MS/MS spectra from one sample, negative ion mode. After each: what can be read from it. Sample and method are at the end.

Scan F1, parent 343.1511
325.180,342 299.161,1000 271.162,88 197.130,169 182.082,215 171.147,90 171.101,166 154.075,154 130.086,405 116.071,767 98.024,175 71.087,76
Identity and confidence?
Tentative composition C15H23N2O7-. (p = 0.71) The spectrum may be mixed. Observed at 5.3 min. Collision energy 40.
Peak assignments: 98.024 C4H4NO2- | 116.071 C5H10NO2- | 130.086 C6H12NO2- | 171.101 C9H15O3- | 171.147 C9H19N2O- | 182.082 C9H12NO3- | 271.162 C13H23N2O4- | 299.161 C14H23N2O5-

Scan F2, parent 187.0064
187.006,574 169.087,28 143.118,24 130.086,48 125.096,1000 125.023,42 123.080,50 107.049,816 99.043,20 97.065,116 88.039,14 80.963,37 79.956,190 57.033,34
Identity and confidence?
C7H7O4S-; most likely C7H8O4S as [M-H]-. No structure assigned. The spectrum may be mixed. Observed at 5.3 min. Collision energy 40.

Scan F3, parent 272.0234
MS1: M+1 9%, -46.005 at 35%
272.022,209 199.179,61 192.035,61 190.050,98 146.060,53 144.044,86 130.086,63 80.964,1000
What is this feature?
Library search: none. Tentative formulas, best first: C10H10NO6S- (score 0.71, explains 71%). Assuming C10H10NO6S-: assigned ions: 190.050 C10H8NO3-, 146.060 C9H8NO-, 144.044 C9H6NO-, 80.964 HO3S-. Observed at 5.3 min. Collision energy 40.

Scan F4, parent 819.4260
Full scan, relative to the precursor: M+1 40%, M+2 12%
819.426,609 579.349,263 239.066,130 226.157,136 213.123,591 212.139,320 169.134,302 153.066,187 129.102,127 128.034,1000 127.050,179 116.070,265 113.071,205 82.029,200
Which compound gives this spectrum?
C38H59N8O12-; most likely C38H60N8O12 as [M-H]-. No structure assigned. (p = 0.74). Observed at 5.3 min. Collision energy 40.
Peak assignments: 82.029 C4H4NO- | 113.071 C5H9N2O- | 116.070 C5H10NO2- | 127.050 C5H7N2O2- | 128.034 C5H6NO3- | 129.102 C6H13N2O- | 153.066 C7H9N2O2- | 169.134 C9H17N2O- | 212.139 C10H18N3O2- | 213.123 C10H17N2O3- | 226.157 C16H20N- | 819.426 precursor

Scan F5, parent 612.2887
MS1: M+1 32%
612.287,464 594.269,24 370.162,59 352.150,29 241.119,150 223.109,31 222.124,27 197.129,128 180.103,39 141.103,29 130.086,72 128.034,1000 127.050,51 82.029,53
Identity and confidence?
C27H42N5O11-; most likely C27H43N5O11 as [M-H]-. No structure assigned. (p = 0.89). Observed at 5.3 min. Collision energy 40.
Peak assignments: 82.029 C4H4NO- | 127.050 C5H7N2O2- | 128.034 C5H6NO3- | 130.086 C6H12NO2- | 197.129 C10H17N2O2- | 241.119 C11H17N2O4- | 370.162 C21H24NO5- | 612.287 precursor

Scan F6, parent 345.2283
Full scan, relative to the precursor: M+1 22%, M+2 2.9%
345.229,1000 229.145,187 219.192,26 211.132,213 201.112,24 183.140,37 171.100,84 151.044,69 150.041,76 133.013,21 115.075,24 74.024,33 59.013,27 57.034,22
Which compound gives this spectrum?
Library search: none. Tentative formulas, best first: C19H29N4O2- (score 0.18, explains 75%). Fragments with one fitting formula: 74.024 C2H4NO2-, 59.013 C2H3O2-, 57.034 C3H5O-. Often a marker: 74.024 (glycinate); isomers are possible. Observed at 5.3 min. Collision energy 40.

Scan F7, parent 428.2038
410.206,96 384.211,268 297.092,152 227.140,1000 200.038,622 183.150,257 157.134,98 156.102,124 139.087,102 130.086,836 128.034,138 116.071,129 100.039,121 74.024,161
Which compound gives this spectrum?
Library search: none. Tentative formulas, best first: C19H30N3O8- (score 0.28, explains 93%). Fragments with one fitting formula: 128.034 C5H6NO3-, 116.071 C5H10NO2-, 100.039 C4H6NO2-, 74.024 C2H4NO2-. Often a marker: 74.024 (glycinate); isomers are possible. The spectrum may be mixed. Observed at 5.3 min. Collision energy 40.

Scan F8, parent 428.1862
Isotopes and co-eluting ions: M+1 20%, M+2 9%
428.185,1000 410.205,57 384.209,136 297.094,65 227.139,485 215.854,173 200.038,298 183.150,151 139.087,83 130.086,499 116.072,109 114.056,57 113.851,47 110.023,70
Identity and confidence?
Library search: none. Tentative formulas, best first: C19H30N3O6S- (score 0.34, explains 83%). Fragments with one fitting formula: 116.072 C5H10NO2-, 114.056 C5H8NO2-, 110.023 C5H4NO2-. Observed at 5.3 min. Collision energy 40.

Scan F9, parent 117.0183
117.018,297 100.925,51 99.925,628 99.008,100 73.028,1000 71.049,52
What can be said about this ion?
[M-H]- of C4H6O4; best candidate, uncertain: Succinic acid, O=C(O)CCC(=O)O. (p = 0.65) The spectrum may be mixed. Observed at 5.3 min. Collision energy 40.
Chance of each structure for C4H6O4 [M-H]-: Succinic acid, O=C(O)CCC(=O)O (0.65) | something else (0.35)
Peak assignments: 73.028 C3H5O2- | 99.008 C4H3O3- | 117.018 precursor

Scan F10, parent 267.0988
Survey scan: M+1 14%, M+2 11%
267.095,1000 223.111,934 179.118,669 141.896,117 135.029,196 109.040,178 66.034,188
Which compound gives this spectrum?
Composition C12H15N2O5-; not identified further. Likely class: Carboxylic acids and derivatives. (p = 0.93). Observed at 5.3 min. Collision energy 40.
Peak assignments: 66.034 C4H4N- | 109.040 C5H5N2O- | 135.029 C4H7O5- | 179.118 C10H15N2O- | 267.095 precursor

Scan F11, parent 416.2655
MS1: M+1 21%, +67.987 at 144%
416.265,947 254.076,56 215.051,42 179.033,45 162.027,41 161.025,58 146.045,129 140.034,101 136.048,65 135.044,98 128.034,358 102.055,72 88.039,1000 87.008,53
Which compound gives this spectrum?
Tentative composition C21H38NO7-. (p = 0.51). Observed at 5.3 min. Collision energy 40.
Peak assignments: 87.008 C3H3O3- | 88.039 C3H6NO2- | 102.055 C4H8NO2- | 128.034 C5H6NO3- | 135.044 C8H7O2- | 140.034 C6H6NO3- | 146.045 C5H8NO4- | 179.033 C9H7O4- | 416.265 precursor

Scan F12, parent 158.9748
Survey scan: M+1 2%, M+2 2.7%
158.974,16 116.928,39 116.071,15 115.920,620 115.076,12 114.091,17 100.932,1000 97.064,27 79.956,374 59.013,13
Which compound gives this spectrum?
Reads as inorganic or metal-containing ion. This scan alone may not settle the call. (p = 0.78). Observed at 5.3 min. Collision energy 40.

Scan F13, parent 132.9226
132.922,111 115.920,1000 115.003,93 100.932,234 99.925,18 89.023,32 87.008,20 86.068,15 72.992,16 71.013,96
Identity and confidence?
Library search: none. No formula scored well. Observed at 5.3 min. Collision energy 40.

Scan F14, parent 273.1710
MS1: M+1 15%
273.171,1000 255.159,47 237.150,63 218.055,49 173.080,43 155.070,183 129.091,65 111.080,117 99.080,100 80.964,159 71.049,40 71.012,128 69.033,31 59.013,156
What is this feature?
A weak lead: FA 14:1;O3, C14H26O5, [M-H]-. (p = 0.60). Observed at 5.3 min. Collision energy 40.
Peak assignments: 59.013 C2H3O2- | 69.033 C4H5O- | 71.012 C3H3O2- | 71.049 C4H7O- | 99.080 C6H11O- | 111.080 C7H11O- | 129.091 C7H13O2- | 155.070 C8H11O3- | 173.080 C8H13O4- | 237.150 C14H21O3- | 255.159 C14H23O4- | 273.171 precursor

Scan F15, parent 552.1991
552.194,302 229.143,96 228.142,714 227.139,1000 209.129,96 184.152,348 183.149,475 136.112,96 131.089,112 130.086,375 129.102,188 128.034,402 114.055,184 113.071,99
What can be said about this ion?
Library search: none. No formula scored well. Fragments with one fitting formula: 136.112 C9H14N-, 128.034 C5H6NO3-, 113.071 C5H9N2O-. The spectrum may be mixed. Observed at 5.3 min. Collision energy 40.

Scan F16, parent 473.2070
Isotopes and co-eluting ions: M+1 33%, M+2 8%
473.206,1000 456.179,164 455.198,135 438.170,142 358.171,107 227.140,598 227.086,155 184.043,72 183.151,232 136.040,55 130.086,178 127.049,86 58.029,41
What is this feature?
Likely magnesium adduct ion: MgC18H33N4O9-. (p = 0.51). Observed at 5.3 min. Collision energy 40.

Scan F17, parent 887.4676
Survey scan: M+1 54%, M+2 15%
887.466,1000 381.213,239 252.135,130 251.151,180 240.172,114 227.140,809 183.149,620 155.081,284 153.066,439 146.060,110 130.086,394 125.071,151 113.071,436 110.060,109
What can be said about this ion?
Tentatively CCC(C)C(NC(=O)C1CCCN1C(=O)CNC(=O)C1CCCN1C(=O)C(Cc1ccccc1)NC(=O)C1CCCN1C(=O)C(Cc1ccc(O)cc1)NC(=O)C(N)C(C)C)C(=O)O or a related isomer (C46H64N8O10, [M-H]-). Likely class: Carboxylic acids and derivatives. (p = 0.52). Observed at 5.3 min. Collision energy 40.
Chance of each structure for C46H64N8O10 [M-H]-: CCC(C)C(NC(=O)C1CCCN1C(=O)CNC(=O)C1CCCN1C(=O)C(Cc1ccccc1)NC(=O)C1CCCN1C(=O)C(Cc1ccc(O)cc1)NC(=O)C(N)C(C)C)C(=O)O (0.32) | CC(C)CC(NC(=O)C1CCCN1C(=O)CNC(=O)C1CCCN1C(=O)C(Cc1ccccc1)NC(=O)C1CCCN1C(=O)C(Cc1ccc(O)cc1)NC(=O)C(N)C(C)C)C(=O)O (in silico) (0.03) | something else (0.65)
Peak assignments: 110.060 C6H8NO- | 113.071 C5H9N2O- | 125.071 C6H9N2O- | 130.086 C6H12NO2- | 146.060 C9H8NO- | 153.066 C7H9N2O2- | 155.081 C7H11N2O2- | 183.149 C10H19N2O- | 227.140 C11H19N2O3- | 240.172 C17H22N- | 887.466 precursor

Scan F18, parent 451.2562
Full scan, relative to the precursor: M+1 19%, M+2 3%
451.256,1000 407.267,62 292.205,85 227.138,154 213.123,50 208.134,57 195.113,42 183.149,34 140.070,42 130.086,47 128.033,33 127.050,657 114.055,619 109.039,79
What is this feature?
C22H35N4O6-; most likely C22H36N4O6 as [M-H]-. No structure assigned. This scan alone may not settle the call. (p = 0.93). Observed at 5.3 min. Collision energy 40.
Peak assignments: 109.039 C5H5N2O- | 114.055 C5H8NO2- | 127.050 C5H7N2O2- | 128.033 C5H6NO3- | 130.086 C6H12NO2- | 140.070 C7H10NO2- | 183.149 C10H19N2O- | 195.113 C10H15N2O2- | 208.134 C12H18NO2- | 213.123 C10H17N2O3- | 227.138 C11H19N2O3- | 292.205 C21H26N- | 451.256 precursor

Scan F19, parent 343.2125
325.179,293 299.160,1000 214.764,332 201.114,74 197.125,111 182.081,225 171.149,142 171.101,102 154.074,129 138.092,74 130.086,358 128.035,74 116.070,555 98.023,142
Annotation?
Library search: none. No formula scored well. Fragments with one fitting formula: 138.092 C8H12NO-, 116.070 C5H10NO2-. The spectrum may be mixed. Observed at 5.3 min. Collision energy 40.

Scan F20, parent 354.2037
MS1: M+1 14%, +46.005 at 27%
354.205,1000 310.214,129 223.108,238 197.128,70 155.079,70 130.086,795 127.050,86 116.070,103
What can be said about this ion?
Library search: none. Tentative formulas, best first: C17H28N3O5- (score 0.52, explains 78%). If right, neutral C17H29N3O5, [M-H]-. Assuming C17H28N3O5-: fragment formulas: 223.108 C11H15N2O3-, 197.128 C10H17N2O2-, 130.086 C6H12NO2-, 127.050 C5H7N2O2-, 116.070 C5H10NO2-. Observed at 5.3 min. Collision energy 40.

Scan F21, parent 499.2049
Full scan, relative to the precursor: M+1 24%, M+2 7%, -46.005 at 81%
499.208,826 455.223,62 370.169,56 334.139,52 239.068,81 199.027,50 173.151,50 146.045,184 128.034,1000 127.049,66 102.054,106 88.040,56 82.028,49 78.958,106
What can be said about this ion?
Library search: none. Tentative formulas, best first: C19H36N2O11P- (score 0.11, explains 83%). Fragments with one fitting formula: 128.034 C5H6NO3-, 102.054 C4H8NO2-, 88.040 C3H6NO2-. Observed at 5.3 min. Collision energy 40.

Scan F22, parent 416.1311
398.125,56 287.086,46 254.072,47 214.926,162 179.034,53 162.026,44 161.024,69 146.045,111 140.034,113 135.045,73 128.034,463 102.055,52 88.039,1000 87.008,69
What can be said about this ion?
C16H22N3O10-; most likely C16H23N3O10 as [M-H]-. No structure assigned. This scan alone may not settle the call. (p = 0.79) The spectrum may be mixed. Observed at 5.3 min. Collision energy 40.
Peak assignments: 87.008 C3H3O3- | 88.039 C3H6NO2- | 102.055 C4H8NO2- | 128.034 C5H6NO3- | 135.045 C8H7O2- | 140.034 C6H6NO3- | 146.045 C5H8NO4- | 161.024 C9H5O3- | 179.034 C9H7O4- | 287.086 C11H15N2O7-

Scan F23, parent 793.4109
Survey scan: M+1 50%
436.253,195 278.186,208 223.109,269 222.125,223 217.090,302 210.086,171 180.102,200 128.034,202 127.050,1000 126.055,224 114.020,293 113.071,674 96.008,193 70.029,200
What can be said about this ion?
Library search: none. No formula scored well. Fragments with one fitting formula: 128.034 C5H6NO3-, 114.020 C4H4NO3-, 113.071 C5H9N2O-, 70.029 C3H4NO-. Observed at 5.3 min. Collision energy 40.

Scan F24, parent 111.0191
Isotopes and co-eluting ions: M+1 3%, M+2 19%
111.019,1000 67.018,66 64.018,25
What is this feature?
Composition C4H3N2O2-; not identified further. Observed at 5.3 min. Collision energy 40.

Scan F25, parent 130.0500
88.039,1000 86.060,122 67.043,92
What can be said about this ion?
C5H8NO3-; most likely C5H9NO3 as [M-H]-. No structure assigned. Likely class: Carboxylic acids and derivatives. (p = 0.84) The spectrum may be mixed. Observed at 5.3 min. Collision energy 40.
Chance of each structure for C5H9NO3 [M-H]-: N-acetylalanine, CC(=O)NC(C)C(=O)O (0.36) | 2-(1-hydroxyethenylamino)propanoic acid, C=C(O)NC(C)C(=O)O (0.08) | 2-[acetyl(methyl)amino]acetic acid, CC(=O)N(C)CC(=O)O (0.08) | something else (0.48)
Peak assignments: 86.060 C4H8NO- | 88.039 C3H6NO2-

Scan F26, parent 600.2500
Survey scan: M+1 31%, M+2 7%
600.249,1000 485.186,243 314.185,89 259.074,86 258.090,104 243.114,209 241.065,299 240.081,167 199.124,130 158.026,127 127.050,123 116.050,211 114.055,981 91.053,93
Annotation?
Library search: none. No formula scored well. Fragments with one fitting formula: 116.050 C8H6N-, 114.055 C5H8NO2-. Observed at 5.3 min. Collision energy 40.

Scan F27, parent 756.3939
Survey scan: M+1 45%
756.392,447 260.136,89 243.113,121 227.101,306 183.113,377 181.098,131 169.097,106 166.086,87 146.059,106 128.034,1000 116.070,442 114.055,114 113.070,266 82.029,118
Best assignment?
C37H54N7O10-; most likely C37H55N7O10 as [M-H]-. No structure assigned. (p = 0.87). Observed at 5.3 min. Collision energy 40.
Peak assignments: 82.029 C4H4NO- | 113.070 C5H9N2O- | 114.055 C5H8NO2- | 116.070 C5H10NO2- | 128.034 C5H6NO3- | 146.059 C9H8NO- | 166.086 C9H12NO2- | 169.097 C8H13N2O2- | 181.098 C9H13N2O2- | 183.113 C9H15N2O2- | 243.113 C14H15N2O2- | 756.392 precursor

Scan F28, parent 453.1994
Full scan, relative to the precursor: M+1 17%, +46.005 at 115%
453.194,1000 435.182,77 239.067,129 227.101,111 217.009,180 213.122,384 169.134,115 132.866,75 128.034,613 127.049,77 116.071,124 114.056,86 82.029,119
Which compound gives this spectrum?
Likely magnesium adduct ion: MgC18H36NO8Cl-. (p = 0.52). Observed at 5.3 min. Collision energy 40.

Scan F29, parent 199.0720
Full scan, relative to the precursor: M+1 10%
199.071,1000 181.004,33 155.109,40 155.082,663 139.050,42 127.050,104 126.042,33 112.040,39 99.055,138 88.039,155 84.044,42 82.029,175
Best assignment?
Tentatively 2-[[(2S)-5-oxopyrrolidine-2-carbonyl]amino]propanoic acid, CC(NC(=O)C1CCC(=O)N1)C(=O)O or a related isomer (C8H12N2O4, [M-H]-). Likely class: Carboxylic acids and derivatives. (p = 0.52). Observed at 5.3 min. Collision energy 40.
Chance of each structure for C8H12N2O4 [M-H]-: 2-[[(2S)-5-oxopyrrolidine-2-carbonyl]amino]propanoic acid, CC(NC(=O)C1CCC(=O)N1)C(=O)O (0.42) | CC(NC1=NC(C(=O)O)CC1)C(=O)O (0.03) | something else (0.55)
Peak assignments: 82.029 C4H4NO- | 84.044 C4H6NO- | 88.039 C3H6NO2- | 99.055 C4H7N2O- | 112.040 C5H6NO2- | 127.050 C5H7N2O2- | 139.050 C6H7N2O2- | 155.082 C7H11N2O2- | 199.071 precursor
